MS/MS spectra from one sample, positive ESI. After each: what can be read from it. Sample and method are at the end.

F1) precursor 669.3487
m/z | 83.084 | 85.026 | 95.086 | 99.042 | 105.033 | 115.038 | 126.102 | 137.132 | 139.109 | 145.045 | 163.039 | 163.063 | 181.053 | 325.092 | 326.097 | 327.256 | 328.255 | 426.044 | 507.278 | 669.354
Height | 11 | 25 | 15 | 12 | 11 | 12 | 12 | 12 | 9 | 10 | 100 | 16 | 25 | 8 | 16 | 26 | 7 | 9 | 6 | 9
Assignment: Fragments with one fitting formula: 137.132 C10H17+, 126.102 C6H12N3+, 115.038 C5H7O3+, 95.086 C7H11+. Retention 751 s.

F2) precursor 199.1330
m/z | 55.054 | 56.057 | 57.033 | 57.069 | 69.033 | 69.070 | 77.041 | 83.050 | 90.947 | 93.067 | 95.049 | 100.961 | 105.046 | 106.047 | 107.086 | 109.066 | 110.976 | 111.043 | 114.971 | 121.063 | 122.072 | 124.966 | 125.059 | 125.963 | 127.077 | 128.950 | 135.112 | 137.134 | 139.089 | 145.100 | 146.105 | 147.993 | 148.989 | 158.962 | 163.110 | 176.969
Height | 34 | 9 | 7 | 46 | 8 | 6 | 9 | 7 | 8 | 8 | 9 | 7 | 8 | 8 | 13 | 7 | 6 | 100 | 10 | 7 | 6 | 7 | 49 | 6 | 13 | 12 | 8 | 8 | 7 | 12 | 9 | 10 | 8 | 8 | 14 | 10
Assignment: C11H19O3+; most likely C11H18O3 as [M+H]+. No structure assigned. A better scan would help confirm this. (p = 0.90). Retention 782 s.

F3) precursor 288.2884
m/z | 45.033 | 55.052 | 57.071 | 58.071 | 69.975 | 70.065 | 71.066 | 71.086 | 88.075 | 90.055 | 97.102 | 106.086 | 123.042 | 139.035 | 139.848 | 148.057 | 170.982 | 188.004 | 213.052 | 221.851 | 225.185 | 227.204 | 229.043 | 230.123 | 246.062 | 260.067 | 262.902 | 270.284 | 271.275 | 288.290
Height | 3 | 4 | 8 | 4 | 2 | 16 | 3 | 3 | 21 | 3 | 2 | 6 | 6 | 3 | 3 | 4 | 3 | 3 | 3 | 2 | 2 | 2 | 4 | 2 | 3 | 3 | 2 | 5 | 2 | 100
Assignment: Assigned ions: 106.086 C4H12NO2+, 88.075 C4H10NO+, 71.086 C5H11+, 70.065 C4H8N+, 57.071 C4H9+, 45.033 C2H5O+. C17H38NO2+; most likely C17H37NO2 as [M+H]+. No structure assigned. (p = 0.80). Retention 792 s.
Possible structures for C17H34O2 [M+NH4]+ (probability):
  Methyl hexadecanoate, CCCCCCCCCCCCCCCC(=O)OC: 8%
  FA 17:0, CCCCCCCCCCCCCCCCC(=O)O: 8%
  not listed: 84%

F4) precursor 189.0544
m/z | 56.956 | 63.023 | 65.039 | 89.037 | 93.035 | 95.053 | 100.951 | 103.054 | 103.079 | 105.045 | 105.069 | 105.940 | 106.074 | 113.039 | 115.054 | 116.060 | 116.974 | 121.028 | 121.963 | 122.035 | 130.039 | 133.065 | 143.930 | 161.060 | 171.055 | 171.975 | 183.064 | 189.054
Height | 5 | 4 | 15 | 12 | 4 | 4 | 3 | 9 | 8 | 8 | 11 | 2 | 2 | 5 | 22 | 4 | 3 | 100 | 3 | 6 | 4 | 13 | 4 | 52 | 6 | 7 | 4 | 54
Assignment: Precursor loses CO to 161.060, C2H2O3 to 115.054. Likely Plumbagin, CC1=CC(=O)c2c(O)cccc2C1=O or a close isomer (C11H8O3, [M+H]+). Likely class: Naphthalenes. (p = 0.74). Retention 822 s.
Possible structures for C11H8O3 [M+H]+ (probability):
  Plumbagin, CC1=CC(=O)c2c(O)cccc2C1=O: 38%
  Isoplumbagin, CC1=CC(=O)c2cccc(O)c2C1=O: 7%
  not listed: 55%

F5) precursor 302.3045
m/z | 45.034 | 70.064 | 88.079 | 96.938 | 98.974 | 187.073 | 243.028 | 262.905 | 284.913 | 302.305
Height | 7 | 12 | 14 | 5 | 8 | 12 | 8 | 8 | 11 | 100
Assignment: Fragments: 70.064 C4H8N+, 45.034 C2H5O+. The ion is C18H40NO2+. Retention 848 s.

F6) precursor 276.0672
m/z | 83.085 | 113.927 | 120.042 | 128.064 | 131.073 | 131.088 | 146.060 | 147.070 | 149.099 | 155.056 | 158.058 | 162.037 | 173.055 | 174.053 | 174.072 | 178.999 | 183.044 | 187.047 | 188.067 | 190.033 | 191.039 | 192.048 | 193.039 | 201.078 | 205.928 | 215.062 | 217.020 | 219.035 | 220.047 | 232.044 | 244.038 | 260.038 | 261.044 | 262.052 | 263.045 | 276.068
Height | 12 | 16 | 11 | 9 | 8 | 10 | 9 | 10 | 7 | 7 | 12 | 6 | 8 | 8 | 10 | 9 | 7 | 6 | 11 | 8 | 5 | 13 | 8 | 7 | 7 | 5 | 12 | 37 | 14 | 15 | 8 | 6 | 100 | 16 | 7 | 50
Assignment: Peaks explained: 262.052 C13H12NO3S+, 192.048 C10H10NOS+, 146.060 C9H8NO+. Ion formula probably C14H14NO3S+. (p = 0.55). Retention 888 s.

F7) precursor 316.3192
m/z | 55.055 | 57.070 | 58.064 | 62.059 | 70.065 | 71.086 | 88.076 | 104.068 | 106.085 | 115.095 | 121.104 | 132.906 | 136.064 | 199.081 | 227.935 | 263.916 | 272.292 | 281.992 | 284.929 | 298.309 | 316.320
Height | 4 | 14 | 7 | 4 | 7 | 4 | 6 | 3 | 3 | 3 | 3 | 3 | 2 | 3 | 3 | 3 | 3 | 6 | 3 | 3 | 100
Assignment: Precursor loses H2O to 298.309. C19H42NO2+; most likely C19H41NO2 as [M+H]+. No structure assigned. (p = 0.84). Retention 902 s.
Possible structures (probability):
  2-[2-hydroxyethyl(pentadecyl)amino]ethanol, CCCCCCCCCCCCCCCN(CCO)CCO as [M+H]+: 34%
  Methyl stearate, CCCCCCCCCCCCCCCCCC(=O)OC as [M+NH4]+: 10%
  FA 19:0, CCCCCCCCCCCCCCCCCCC(=O)O as [M+NH4]+: 8%
  not listed: 48%

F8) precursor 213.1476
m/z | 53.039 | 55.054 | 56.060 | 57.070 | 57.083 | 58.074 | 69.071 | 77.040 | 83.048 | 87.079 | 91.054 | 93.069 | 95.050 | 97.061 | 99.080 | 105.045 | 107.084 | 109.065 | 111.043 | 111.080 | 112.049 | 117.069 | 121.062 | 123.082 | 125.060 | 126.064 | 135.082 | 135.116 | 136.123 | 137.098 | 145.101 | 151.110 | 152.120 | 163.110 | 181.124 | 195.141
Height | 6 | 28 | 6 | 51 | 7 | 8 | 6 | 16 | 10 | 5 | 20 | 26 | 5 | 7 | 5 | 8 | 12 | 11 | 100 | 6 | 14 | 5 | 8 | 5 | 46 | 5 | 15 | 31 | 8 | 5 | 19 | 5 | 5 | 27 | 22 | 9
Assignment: C12H21O3+; most likely C12H20O3 as [M+H]+. No structure assigned. A better scan would help confirm this. (p = 0.89). Retention 1004 s.

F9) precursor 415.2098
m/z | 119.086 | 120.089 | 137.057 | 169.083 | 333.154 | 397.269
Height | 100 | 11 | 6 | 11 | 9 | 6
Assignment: Ion formula probably C24H31O6+. (p = 0.51). Retention 1023 s.
Possible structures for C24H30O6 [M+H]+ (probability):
  Dimethyldibenzylidene sorbitol, Cc1ccc(C2OC3COC(c4ccc(C)c(C)c4)OC3C(C(O)CO)O2)cc1C: 13%
  not listed: 87%

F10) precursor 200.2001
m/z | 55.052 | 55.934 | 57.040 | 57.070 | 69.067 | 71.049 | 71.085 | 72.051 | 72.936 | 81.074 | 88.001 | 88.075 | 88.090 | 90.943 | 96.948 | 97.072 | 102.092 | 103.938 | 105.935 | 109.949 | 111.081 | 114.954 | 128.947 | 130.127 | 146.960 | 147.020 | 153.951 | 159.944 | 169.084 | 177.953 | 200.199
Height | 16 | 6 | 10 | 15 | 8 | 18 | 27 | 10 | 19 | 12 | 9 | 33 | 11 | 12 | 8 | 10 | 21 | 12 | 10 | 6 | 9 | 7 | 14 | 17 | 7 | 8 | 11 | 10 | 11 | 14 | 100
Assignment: Fragments with one fitting formula: 102.092 C5H12NO+, 88.075 C4H10NO+, 71.085 C5H11+, 71.049 C4H7O+, 57.070 C4H9+. Ranked ion formulas (unconfirmed): C12H26NO+, score 0.28. Retention 1066 s.

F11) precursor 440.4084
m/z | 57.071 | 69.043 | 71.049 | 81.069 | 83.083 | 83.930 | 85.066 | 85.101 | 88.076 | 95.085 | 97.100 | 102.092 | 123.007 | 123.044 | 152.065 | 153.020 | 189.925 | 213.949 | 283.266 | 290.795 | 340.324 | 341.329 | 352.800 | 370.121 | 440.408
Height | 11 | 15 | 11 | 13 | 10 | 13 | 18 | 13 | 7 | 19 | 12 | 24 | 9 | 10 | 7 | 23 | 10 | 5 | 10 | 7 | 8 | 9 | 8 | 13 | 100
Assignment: Ion formula probably C27H54NO3+. Retention 1077 s.

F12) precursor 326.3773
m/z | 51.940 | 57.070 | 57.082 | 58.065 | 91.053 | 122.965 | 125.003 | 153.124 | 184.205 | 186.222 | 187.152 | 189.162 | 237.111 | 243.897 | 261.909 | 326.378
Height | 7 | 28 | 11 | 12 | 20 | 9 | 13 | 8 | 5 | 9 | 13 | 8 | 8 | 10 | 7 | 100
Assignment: The ion is C22H48N+. Retention 1087 s.

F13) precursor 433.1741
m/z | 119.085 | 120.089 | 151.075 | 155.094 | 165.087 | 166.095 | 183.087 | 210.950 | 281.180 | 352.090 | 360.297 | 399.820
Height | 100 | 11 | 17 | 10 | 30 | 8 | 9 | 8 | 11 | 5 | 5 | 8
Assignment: Assigned ions: 165.087 C5H13N2O4+, 151.075 C9H11O2+, 119.085 C9H11+. Ion formula probably C25H25N2O5+. (p = 0.59). Retention 1187 s.

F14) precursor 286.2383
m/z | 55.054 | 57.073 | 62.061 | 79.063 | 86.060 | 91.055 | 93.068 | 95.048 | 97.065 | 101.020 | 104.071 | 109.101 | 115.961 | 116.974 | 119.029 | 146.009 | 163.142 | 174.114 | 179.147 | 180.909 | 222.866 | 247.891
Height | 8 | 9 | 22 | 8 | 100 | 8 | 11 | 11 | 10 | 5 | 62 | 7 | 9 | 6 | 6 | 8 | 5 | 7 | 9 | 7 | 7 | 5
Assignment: C16H32NO3+; most likely C16H31NO3 as [M+H]+. No structure assigned. A better scan would help confirm this. (p = 0.83). Retention 1199 s.
Possible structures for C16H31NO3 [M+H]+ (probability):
  GABA-C12:0, CCCCCCCCCCCC(=O)NCCCC(=O)O: 11%
  not listed: 89%

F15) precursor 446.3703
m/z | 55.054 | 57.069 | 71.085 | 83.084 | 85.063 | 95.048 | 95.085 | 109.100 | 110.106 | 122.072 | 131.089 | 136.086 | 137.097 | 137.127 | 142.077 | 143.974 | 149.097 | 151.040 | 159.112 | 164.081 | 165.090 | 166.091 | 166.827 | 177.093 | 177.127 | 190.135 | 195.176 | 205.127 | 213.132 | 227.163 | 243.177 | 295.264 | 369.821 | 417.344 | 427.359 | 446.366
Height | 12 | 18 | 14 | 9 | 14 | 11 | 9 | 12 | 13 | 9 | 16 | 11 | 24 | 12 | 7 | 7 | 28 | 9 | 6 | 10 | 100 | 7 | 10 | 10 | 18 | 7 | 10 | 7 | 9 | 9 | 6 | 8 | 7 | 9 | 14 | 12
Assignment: Fragments with one fitting formula: 136.086 C7H10N3+, 95.085 C7H11+, 71.085 C5H11+, 57.069 C4H9+, 55.054 C4H7+. Retention 1209 s.

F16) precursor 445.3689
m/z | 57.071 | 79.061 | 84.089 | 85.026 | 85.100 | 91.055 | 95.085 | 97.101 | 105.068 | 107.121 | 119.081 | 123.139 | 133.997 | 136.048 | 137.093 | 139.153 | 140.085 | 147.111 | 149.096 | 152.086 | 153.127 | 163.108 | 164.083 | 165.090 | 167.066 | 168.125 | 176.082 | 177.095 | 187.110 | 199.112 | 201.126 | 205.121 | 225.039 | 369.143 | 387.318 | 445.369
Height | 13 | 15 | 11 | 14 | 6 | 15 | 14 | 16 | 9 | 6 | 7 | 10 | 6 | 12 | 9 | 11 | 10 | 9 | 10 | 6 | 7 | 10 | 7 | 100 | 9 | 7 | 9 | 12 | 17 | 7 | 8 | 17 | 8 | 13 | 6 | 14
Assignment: The ion is C29H49O3+. A better scan would help confirm this. Retention 1214 s.

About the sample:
Source: Nepenthes x ventrata
Acquired on: Bruker Daltonics maXis series
This injection: material: pitcher tissue; time: 72 h; extract: polar (methanol buffer); treatment: untreated (no prey); method: concentrated injection, positive mode
Data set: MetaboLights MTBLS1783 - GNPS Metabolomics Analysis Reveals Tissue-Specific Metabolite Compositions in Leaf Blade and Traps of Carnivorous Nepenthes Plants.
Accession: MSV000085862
